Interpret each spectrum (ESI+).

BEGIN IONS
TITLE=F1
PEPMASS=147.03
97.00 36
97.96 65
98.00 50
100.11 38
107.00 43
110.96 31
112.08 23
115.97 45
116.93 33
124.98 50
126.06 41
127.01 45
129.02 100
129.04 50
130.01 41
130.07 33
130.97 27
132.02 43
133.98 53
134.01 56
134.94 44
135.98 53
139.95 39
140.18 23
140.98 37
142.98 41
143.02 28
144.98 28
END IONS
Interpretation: Tentative composition C5H7O5+. Retention 407 s.

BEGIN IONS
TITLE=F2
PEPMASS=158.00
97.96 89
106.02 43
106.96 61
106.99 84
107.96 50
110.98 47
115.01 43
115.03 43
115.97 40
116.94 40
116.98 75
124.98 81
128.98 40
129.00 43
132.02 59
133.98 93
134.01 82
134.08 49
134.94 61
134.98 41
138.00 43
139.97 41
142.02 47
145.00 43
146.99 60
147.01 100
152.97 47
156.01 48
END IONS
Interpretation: Reads as inorganic or metal-containing ion. This scan alone may not settle the call. Retention 488 s.

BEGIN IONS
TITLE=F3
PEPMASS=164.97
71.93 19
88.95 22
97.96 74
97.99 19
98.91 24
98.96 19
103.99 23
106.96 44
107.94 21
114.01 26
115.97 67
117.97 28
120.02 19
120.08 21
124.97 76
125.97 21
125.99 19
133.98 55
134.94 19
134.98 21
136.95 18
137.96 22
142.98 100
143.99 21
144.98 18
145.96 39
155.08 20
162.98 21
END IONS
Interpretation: Reads as inorganic or metal-containing ion. Retention 592 s.

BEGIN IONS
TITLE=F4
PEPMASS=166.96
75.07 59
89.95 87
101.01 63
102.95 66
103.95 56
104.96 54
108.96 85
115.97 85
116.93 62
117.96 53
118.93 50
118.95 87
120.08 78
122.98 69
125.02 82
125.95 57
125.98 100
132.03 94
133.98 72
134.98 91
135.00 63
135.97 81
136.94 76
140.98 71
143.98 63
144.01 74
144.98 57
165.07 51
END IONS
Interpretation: Reads as inorganic or metal-containing ion. Retention 616 s.

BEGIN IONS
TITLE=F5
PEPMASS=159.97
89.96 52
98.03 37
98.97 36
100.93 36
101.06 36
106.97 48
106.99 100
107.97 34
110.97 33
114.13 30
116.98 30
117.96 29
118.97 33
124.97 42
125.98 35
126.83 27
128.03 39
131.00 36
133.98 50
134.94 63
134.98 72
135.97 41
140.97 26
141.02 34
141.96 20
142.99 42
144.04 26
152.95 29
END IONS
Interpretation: Reads as inorganic or metal-containing ion. Retention 622 s.

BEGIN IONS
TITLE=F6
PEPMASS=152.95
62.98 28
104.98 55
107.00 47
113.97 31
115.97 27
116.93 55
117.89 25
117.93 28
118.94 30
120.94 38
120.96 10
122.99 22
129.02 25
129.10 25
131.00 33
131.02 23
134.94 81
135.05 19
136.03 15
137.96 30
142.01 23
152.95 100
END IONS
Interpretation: Reads as inorganic or metal-containing ion. Retention 649 s.

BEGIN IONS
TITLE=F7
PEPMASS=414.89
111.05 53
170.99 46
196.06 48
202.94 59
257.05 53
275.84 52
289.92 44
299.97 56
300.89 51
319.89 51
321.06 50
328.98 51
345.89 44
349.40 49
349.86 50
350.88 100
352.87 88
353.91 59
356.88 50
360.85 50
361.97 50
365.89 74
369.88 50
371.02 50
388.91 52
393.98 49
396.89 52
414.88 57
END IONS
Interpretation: Reads as inorganic or metal-containing ion. Retention 664 s.

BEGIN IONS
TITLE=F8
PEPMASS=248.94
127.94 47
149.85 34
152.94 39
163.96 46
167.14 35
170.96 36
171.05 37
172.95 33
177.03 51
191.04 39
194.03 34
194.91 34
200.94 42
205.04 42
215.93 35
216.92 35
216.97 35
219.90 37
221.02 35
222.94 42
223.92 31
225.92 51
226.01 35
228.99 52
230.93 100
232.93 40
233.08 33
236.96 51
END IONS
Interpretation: Reads as inorganic or metal-containing ion. Retention 675 s.

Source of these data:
Source: Mus musculus
MS platform: maXis
Study design: Mass spectrometry of mouse samples from a maternal immune stimulation model of autism. Samples cover feces, intestine, cecum, brain and serum, plus plant feed and control runs.
Material: cecum
Dataset: Autism MIA mouse model 20140808
Accession: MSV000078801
